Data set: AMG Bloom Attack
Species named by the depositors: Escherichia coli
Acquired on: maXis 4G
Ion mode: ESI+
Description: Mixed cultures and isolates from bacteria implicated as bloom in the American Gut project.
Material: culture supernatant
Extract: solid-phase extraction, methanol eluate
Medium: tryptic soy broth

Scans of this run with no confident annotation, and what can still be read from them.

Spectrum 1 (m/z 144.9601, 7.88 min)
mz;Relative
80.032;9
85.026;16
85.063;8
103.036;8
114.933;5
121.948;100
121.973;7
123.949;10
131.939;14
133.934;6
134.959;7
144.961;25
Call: Likely inorganic or metal-containing ion. (p = 0.80)

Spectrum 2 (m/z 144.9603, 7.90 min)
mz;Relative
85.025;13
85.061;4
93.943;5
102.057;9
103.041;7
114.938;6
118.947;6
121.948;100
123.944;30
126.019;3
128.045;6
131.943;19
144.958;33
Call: Likely inorganic or metal-containing ion. (p = 0.80)

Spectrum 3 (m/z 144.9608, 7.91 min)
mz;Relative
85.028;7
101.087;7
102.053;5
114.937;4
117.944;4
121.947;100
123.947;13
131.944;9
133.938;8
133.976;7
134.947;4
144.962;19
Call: Likely inorganic or metal-containing ion. (p = 0.80)

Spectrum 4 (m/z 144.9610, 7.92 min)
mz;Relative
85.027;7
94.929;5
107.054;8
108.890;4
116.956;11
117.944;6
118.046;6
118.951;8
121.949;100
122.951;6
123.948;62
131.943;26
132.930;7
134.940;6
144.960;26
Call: Likely inorganic or metal-containing ion. (p = 0.80)

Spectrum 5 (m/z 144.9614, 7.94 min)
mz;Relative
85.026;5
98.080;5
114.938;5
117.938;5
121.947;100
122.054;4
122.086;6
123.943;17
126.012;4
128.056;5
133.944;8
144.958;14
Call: Likely inorganic or metal-containing ion. (p = 0.80)

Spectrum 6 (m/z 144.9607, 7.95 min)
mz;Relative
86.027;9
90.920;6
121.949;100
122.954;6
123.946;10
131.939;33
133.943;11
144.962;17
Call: Likely inorganic or metal-containing ion. This scan alone may not settle the call. (p = 0.78)

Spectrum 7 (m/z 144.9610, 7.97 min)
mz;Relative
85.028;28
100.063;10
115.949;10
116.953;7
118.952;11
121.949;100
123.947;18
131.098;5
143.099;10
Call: Likely inorganic or metal-containing ion. (p = 0.80)

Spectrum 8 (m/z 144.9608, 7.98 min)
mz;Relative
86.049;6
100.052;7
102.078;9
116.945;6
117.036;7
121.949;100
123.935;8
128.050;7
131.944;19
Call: Likely inorganic or metal-containing ion. This scan alone may not settle the call. (p = 0.78)

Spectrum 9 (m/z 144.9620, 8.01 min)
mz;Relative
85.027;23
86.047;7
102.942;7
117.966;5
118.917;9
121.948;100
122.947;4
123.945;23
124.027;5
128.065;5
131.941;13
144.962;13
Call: Likely inorganic or metal-containing ion. (p = 0.80)

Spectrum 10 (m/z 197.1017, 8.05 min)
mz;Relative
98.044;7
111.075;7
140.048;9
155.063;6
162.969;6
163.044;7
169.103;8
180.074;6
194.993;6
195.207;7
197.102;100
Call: Tentative composition C6H14N4NaO2+.

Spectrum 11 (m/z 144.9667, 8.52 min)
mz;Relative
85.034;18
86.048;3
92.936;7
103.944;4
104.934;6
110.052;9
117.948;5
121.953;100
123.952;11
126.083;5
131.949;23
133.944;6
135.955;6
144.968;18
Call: Likely inorganic or metal-containing ion. (p = 0.80)

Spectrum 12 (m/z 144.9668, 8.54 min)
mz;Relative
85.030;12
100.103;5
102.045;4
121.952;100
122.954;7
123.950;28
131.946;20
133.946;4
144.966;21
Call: Likely inorganic or metal-containing ion. (p = 0.80)

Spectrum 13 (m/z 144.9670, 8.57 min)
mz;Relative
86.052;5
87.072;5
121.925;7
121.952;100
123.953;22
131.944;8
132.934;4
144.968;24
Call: Likely inorganic or metal-containing ion. (p = 0.80)

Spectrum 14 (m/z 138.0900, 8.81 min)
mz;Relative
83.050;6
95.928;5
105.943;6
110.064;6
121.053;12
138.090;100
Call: Tentative composition C8H12NO+. This scan alone may not settle the call.

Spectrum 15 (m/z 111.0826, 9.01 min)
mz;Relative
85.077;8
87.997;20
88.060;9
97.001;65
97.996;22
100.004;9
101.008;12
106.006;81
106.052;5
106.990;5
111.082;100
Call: Not annotated.
